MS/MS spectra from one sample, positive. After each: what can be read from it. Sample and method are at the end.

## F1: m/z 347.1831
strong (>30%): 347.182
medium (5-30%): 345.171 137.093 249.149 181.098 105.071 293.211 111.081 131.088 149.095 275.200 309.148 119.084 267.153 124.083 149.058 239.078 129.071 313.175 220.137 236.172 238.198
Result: The ion is C18H28NaO5+. This ion alone may not settle the call. It comes off at 180 s.

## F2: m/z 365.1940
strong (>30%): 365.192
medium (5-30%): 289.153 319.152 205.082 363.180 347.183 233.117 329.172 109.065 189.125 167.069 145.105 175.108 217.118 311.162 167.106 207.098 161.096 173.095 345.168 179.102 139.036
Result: Neutral losses: H2O to 347.183, 2 H2O to 329.172, C2H6O to 319.152, 3 H2O to 311.162. Fragments with one fitting formula: 109.065 C7H9O+. No confident formula. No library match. It comes off at 179 s.

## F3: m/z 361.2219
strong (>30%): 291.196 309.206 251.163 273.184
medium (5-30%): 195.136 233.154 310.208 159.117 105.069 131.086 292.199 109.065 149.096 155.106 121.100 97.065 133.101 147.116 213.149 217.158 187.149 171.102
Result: Best ion formula, uncertain: C18H33O7+. This ion alone may not settle the call. It comes off at 174 s.

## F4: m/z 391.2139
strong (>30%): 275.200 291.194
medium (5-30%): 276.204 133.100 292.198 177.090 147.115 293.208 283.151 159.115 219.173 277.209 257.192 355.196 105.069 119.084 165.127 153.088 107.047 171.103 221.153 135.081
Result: Fragments with one fitting formula: 105.069 C8H9+. No confident formula. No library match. It comes off at 184 s.

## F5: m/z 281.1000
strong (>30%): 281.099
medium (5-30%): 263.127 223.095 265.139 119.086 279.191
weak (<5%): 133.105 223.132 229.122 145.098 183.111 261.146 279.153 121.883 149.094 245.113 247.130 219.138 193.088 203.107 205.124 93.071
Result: Best ion formula, uncertain: C10H21N2O3S2+. The call may need more than this one scan. It comes off at 183 s.

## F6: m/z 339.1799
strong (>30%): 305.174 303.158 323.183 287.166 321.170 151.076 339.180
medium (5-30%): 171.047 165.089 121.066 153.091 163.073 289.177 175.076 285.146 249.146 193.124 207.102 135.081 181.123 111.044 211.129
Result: Ion C18H27O6+, likely [M+H]+ of C18H26O6; structure open. It comes off at 173 s.

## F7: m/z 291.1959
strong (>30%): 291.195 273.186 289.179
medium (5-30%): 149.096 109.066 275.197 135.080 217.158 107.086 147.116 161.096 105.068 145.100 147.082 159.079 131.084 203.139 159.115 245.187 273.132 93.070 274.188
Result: The ion is C18H27O3+. It comes off at 172 s.

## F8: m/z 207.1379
strong (>30%): 207.137 [C13H19O2+ precursor] 151.075 [C9H11O2+ loss of C4H8]
medium (5-30%): 189.126 [C13H17O+ loss of H2O] 111.080 [C7H11O+ loss of C6H8O] 165.126 109.064 [C7H9O+ loss of C6H10O] 147.116 [C11H15+ loss of C2H4O2] 105.072 166.132 133.062 159.080 [C11H11O+ loss of C2H8O] 55.051 163.074 149.095 142.069 95.047 171.118 [C13H15+ loss of 2 H2O] 191.141 161.098 152.078 137.057 190.130
Result: Ion C13H19O2+, likely [M+H]+ of C13H18O2; structure open. A better scan would help confirm this. Estimated probability 0.86. It comes off at 189 s.

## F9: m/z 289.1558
strong (>30%): 289.155 [C16H21N2O3+ precursor] 273.184
medium (5-30%): 244.134 [C15H18NO2+ loss of CH3NO] 271.144 [C16H19N2O2+ loss of H2O] 119.084 [C9H11+] 147.078 227.082 [C13H11N2O2+ loss of C3H10O] 163.112 [C11H15O+] 272.130 [C16H18NO3+ loss of NH3] 243.150 [C15H19N2O+ loss of CH2O2] 117.070 [C9H9+] 145.101 [C11H13+] 245.189 161.096 [C11H13O+] 216.139 [C14H18NO+ loss of C2H3NO2] 162.055 [C9H8NO2+] 131.085 [C10H11+] 154.087 [C8H12NO2+] 174.091 [C11H12NO+] 214.109 [C13H14N2O+•] 199.086 [C12H11N2O+ loss of C4H10O2] 134.062
Result: Ion C16H21N2O3+, likely [M+H]+ of C16H20N2O3; structure open. Estimated probability 0.82. It comes off at 179 s.

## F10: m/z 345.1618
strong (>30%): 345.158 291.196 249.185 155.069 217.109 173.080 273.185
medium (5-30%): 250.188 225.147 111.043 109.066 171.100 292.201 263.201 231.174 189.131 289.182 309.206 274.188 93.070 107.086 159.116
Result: Fragments with one fitting formula: 107.086 C8H11+, 93.070 C7H9+. No confident formula. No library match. It comes off at 188 s.

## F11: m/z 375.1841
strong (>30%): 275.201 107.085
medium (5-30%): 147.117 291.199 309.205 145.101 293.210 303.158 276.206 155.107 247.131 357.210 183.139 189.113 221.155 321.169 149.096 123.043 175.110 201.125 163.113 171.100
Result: Fragments with one fitting formula: 163.113 C11H15O+, 155.107 C9H15O2+, 147.117 C11H15+, 145.101 C11H13+, 107.085 C8H11+. No confident formula. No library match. It comes off at 177 s.

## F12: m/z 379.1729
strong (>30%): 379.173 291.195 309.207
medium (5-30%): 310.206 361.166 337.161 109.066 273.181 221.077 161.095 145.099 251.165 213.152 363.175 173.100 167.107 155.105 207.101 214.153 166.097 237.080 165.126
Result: Neutral losses: C2H2O to 337.161. Fragments with one fitting formula: 166.097 C8H12N3O+. No confident formula. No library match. It comes off at 177 s.

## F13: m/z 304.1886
strong (>30%): 304.188 [C16H27NNaO3+ precursor] 289.179
medium (5-30%): 271.169 163.076 [C10H11O2+] 159.080 [C11H11O+] 149.095 [C10H13O+] 233.154 [C15H21O2+ loss of CH6NNaO] 215.143 [C15H19O+ loss of CH8NNaO2] 125.095 249.148 [C15H21O3+ loss of CH6NNa] 261.186 123.082 119.086 [C9H11+] 175.073 [C9H12NaO2+] 177.092 109.066 [C7H9O+] 253.160 129.069 [C10H9+] 151.072 [C7H12NaO2+] 147.077 [C8H12NaO+] 117.070 [C9H9+] 126.052 [C4H9NNaO2+]
Result: The ion is C16H27NNaO3+. This ion alone may not settle the call. Estimated probability 0.96. It comes off at 193 s.

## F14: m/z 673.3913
strong (>30%): 347.184
medium (5-30%): 348.186 349.196
weak (<5%): 365.193 [C18H30NaO6+] 350.198 207.100
Result: Best ion formula, uncertain: C36H58NaO10+. Estimated probability 0.70. It comes off at 199 s.

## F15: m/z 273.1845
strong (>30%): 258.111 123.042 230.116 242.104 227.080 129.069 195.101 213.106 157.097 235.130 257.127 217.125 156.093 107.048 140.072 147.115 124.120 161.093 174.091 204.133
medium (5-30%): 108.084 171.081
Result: No confident formula. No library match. It comes off at 172 s.

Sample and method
Species: Cyanobacteria
Acquired on: maXis
Data set: Cyanobacteria Plate 32 33 34
Tags: cyanobacterial extracts
